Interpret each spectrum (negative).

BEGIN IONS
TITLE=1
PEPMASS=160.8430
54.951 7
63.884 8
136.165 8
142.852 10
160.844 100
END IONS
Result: Reads as inorganic or metal-containing ion. Retention 1535 s. Energy setting: 53.

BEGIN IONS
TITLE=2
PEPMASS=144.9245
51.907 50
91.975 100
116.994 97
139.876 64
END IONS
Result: Reads as inorganic or metal-containing ion. The spectrum may be mixed. Retention 1805 s. Energy setting: 53.

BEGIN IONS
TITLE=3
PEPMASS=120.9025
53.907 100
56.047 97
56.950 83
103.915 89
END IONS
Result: Reads as inorganic or metal-containing ion. Retention 1760 s. Energy setting: 53.

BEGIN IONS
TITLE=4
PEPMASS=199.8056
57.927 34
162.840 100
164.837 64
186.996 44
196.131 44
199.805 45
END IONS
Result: Reads as inorganic or metal-containing ion. Retention 1659 s. Energy setting: 53.

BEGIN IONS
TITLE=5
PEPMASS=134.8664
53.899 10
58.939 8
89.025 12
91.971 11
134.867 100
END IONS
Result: Reads as inorganic or metal-containing ion. Retention 1591 s. Energy setting: 53.

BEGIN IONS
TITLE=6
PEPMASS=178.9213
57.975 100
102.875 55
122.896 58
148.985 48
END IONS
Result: Reads as inorganic or metal-containing ion. Retention 1595 s. Energy setting: 53.

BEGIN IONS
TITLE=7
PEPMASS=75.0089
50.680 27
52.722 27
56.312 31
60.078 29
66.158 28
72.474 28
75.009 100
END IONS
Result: The ion is C2H3O3-. This scan alone may not settle the call. Some main peaks are unassigned, so the spectrum may be mixed. Retention 1774 s. Energy setting: 53.

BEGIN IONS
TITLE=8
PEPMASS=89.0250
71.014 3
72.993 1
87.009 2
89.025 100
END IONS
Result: C3H5O3-; most likely C3H6O3 as [M-H]-. No structure assigned. Retention 1726 s. Energy setting: 53.
Ranked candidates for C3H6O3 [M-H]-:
- 0.17 Lactic acid, CC(O)C(=O)O
- 0.08 1,1-dihydroxypropan-2-one, CC(=O)C(O)O
- 0.06 Dihydroxyacetone, O=C(CO)CO
- 0.05 prop-2-ene-1,1,2-triol, C=C(O)C(O)O
- 0.04 3,3-dihydroxypropanal, O=CCC(O)O
- 0.60 other
Assigned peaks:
- 71.014 C3H3O2- (loss of H2O)
- 72.993 C2HO3- (loss of CH4)
- 89.025 C3H5O3- (precursor)

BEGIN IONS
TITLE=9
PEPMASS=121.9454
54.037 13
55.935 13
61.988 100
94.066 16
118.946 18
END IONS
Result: Reads as inorganic or metal-containing ion. Retention 1754 s. Energy setting: 53.

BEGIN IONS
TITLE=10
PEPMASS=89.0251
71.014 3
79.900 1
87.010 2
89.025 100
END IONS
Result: C3H5O3-; most likely C3H6O3 as [M-H]-. No structure assigned. Retention 1632 s. Energy setting: 53.
Assigned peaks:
- 71.014 C3H3O2- (loss of H2O)
- 89.025 C3H5O3- (precursor)

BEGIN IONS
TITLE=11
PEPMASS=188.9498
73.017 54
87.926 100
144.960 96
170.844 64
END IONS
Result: Reads as inorganic or metal-containing ion. Retention 1508 s. Energy setting: 53.

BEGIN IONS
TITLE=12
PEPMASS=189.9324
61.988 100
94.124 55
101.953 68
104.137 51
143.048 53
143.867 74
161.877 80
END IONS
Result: Reads as inorganic or metal-containing ion. The spectrum may be mixed. Retention 1505 s. Energy setting: 53.

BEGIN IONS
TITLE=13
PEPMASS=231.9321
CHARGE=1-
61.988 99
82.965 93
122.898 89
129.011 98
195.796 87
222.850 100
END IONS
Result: Reads as inorganic or metal-containing ion. Retention 1767 s. Energy setting: 53.

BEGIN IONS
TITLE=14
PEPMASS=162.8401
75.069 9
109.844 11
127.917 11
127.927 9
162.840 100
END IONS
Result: Reads as inorganic or metal-containing ion. Retention 1512 s. Energy setting: 53.

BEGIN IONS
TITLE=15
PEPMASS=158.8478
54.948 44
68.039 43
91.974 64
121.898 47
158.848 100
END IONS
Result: Reads as inorganic or metal-containing ion. Retention 1599 s. Energy setting: 53.

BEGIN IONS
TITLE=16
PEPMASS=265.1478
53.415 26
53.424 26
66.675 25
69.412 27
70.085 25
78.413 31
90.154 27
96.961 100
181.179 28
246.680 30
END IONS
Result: Best ion formula, uncertain: C12H25O4S-. Some main peaks are unassigned, so the spectrum may be mixed. Retention 1795 s. Energy setting: 53.

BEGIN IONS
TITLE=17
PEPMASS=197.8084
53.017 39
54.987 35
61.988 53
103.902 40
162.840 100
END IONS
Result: Reads as inorganic or metal-containing ion. Retention 1626 s. Energy setting: 53.

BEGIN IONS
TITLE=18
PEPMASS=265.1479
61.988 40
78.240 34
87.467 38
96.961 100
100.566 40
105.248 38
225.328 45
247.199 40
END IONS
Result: Best ion formula, uncertain: C12H25O4S-. Some main peaks are unassigned, so the spectrum may be mixed. Retention 1847 s. Energy setting: 53.

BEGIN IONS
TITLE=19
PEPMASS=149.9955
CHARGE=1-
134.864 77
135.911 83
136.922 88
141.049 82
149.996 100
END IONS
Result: Reads as inorganic or metal-containing ion. Retention 1561 s. Energy setting: 53.

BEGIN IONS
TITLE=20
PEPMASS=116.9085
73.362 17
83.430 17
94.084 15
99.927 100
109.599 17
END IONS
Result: Reads as inorganic or metal-containing ion. This scan alone may not settle the call. The spectrum may be mixed. Retention 1885 s. Energy setting: 53.

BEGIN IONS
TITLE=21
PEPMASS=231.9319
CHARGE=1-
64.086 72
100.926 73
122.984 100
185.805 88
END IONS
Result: Reads as inorganic or metal-containing ion. Retention 1897 s. Energy setting: 53.

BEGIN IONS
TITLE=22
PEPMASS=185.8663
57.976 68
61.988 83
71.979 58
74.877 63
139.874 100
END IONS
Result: Reads as inorganic or metal-containing ion. Retention 1642 s. Energy setting: 53.

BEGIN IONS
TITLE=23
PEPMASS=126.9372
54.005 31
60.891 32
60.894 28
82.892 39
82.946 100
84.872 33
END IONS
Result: Reads as inorganic or metal-containing ion. Retention 1763 s. Energy setting: 53.

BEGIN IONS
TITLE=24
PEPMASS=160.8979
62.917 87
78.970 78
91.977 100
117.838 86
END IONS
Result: Reads as inorganic or metal-containing ion. The spectrum may be mixed. Retention 1805 s. Energy setting: 53.

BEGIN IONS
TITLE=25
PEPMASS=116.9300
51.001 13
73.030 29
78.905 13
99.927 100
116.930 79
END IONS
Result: Reads as inorganic or metal-containing ion. The spectrum may be mixed. Retention 1829 s. Energy setting: 53.

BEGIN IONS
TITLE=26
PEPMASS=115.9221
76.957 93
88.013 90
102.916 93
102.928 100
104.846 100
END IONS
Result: Reads as inorganic or metal-containing ion. Retention 1861 s. Energy setting: 53.

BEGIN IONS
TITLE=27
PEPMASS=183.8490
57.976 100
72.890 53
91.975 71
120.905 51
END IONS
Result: Reads as inorganic or metal-containing ion. Retention 1532 s. Energy setting: 53.

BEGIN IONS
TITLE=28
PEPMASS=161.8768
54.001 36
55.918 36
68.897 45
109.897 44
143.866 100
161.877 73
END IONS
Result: Reads as inorganic or metal-containing ion. Retention 1669 s. Energy setting: 53.

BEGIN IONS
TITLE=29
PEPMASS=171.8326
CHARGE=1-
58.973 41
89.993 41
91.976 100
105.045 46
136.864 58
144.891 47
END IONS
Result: Reads as inorganic or metal-containing ion. Retention 1879 s. Energy setting: 53.

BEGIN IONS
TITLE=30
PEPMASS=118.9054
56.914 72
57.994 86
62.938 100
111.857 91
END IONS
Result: Reads as inorganic or metal-containing ion. Retention 1505 s. Energy setting: 53.

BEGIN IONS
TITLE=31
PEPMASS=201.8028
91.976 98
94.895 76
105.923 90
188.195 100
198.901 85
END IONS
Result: Reads as inorganic or metal-containing ion. Retention 1774 s. Energy setting: 53.

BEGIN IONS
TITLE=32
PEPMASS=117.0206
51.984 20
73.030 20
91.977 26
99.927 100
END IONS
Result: Reads as inorganic or metal-containing ion. The spectrum may be mixed. Retention 1903 s. Energy setting: 53.

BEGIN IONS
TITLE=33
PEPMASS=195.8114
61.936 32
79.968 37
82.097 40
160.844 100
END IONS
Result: Reads as inorganic or metal-containing ion. Retention 1629 s. Energy setting: 53.

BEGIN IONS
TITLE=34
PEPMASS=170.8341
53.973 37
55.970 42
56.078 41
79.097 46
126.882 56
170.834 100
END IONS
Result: Reads as inorganic or metal-containing ion. Retention 1582 s. Energy setting: 53.

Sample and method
Source: Rattus norvegicus
Mass spectrometer: Thermo Q Exactive Orbitrap
Study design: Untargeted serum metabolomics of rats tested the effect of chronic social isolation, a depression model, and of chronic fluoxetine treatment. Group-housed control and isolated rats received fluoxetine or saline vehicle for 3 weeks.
Dose: 15 mg/kg/day
Health: control (group housed)
Time: 3 weeks treatment
Material: serum
Treatment: fluoxetine
Data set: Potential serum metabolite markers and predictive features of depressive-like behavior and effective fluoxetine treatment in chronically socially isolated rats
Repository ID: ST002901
